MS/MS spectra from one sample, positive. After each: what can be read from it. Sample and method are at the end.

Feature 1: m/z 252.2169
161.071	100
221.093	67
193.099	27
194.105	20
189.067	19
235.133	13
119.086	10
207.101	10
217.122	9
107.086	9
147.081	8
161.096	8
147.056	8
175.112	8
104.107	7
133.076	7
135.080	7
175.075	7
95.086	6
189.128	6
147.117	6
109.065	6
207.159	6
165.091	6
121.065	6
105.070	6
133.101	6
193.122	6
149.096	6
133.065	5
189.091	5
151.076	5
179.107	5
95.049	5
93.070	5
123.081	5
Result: By mass alone: 104.107 C5H14NO+. It comes off at 339 s.

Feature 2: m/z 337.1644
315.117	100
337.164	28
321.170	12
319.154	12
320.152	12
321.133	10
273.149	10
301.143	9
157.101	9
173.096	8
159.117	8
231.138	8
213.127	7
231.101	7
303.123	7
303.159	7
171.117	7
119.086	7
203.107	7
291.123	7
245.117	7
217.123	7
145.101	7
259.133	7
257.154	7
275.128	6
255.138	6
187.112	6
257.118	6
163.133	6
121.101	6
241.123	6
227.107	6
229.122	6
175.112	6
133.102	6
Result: By mass alone: 171.117 C13H15+, 163.133 C8H19O3+, 159.117 C12H15+, 157.101 C12H13+, 145.101 C11H13+, 133.102 C10H13+, 121.101 C9H13+, 119.086 C9H11+. It comes off at 340 s.

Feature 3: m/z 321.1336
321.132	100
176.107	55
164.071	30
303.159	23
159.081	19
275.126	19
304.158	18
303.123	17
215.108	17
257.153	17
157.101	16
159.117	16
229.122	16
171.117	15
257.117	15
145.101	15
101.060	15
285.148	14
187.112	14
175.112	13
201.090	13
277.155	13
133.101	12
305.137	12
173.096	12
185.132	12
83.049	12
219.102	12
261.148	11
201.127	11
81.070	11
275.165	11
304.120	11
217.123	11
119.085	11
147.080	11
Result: By mass alone: 159.117 C12H15+, 157.101 C12H13+, 145.101 C11H13+, 133.101 C10H13+, 119.085 C9H11+, 81.070 C6H9+. It comes off at 342 s.

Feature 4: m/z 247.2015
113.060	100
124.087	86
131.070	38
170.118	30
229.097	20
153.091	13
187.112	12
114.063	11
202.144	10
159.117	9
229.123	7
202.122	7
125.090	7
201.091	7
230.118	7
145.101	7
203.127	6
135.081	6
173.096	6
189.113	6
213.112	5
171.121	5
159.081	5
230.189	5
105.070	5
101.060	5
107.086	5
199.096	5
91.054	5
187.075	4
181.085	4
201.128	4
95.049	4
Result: No annotation. It comes off at 339 s.

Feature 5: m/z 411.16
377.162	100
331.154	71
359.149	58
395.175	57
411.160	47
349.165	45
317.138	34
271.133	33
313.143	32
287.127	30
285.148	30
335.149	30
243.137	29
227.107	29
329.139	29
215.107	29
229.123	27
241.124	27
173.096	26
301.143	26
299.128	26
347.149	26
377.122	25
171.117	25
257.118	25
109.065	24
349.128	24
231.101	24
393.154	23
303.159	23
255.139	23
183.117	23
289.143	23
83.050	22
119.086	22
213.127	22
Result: Reads as metal adduct ion. Confidence 0.56. It comes off at 340 s.

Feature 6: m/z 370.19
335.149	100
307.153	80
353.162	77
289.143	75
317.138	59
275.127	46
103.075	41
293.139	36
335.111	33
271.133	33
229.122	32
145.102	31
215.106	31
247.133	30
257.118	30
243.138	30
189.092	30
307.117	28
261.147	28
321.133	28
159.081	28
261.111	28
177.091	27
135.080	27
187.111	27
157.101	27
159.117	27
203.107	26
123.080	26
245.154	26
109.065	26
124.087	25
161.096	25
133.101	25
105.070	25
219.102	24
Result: Likely calcium adduct ion: CaC17H32NO5+. Confidence 0.62. It comes off at 339 s.

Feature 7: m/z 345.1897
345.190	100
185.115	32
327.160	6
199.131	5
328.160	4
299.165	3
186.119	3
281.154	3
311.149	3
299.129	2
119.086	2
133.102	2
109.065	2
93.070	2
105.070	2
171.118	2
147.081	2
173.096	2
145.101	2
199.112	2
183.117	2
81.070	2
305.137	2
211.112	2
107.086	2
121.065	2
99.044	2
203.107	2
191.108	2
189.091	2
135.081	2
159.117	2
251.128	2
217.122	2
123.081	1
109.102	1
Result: By mass alone: 171.118 C13H15+, 145.101 C11H13+, 133.102 C10H13+, 119.086 C9H11+, 107.086 C8H11+, 105.070 C8H9+, 93.070 C7H9+, 81.070 C6H9+. It comes off at 338 s.

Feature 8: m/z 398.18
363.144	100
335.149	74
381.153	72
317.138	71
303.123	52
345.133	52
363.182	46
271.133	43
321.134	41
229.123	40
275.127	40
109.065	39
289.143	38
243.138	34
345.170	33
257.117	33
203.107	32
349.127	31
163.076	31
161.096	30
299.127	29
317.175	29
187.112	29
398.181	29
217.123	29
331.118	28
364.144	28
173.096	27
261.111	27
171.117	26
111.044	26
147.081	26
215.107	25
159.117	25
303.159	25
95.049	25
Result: By mass alone: 171.117 C13H15+, 159.117 C12H15+. It comes off at 339 s.

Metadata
Source given for the study: environmental samples
Mass spectrometer: Q Exactive
Preparation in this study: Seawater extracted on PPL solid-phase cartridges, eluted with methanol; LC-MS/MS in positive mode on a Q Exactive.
Material: seawater dissolved organic matter
Extract: PPL solid-phase extraction
Method: positive mode
Title: Marine DOM Hawaii K-Bay Survey
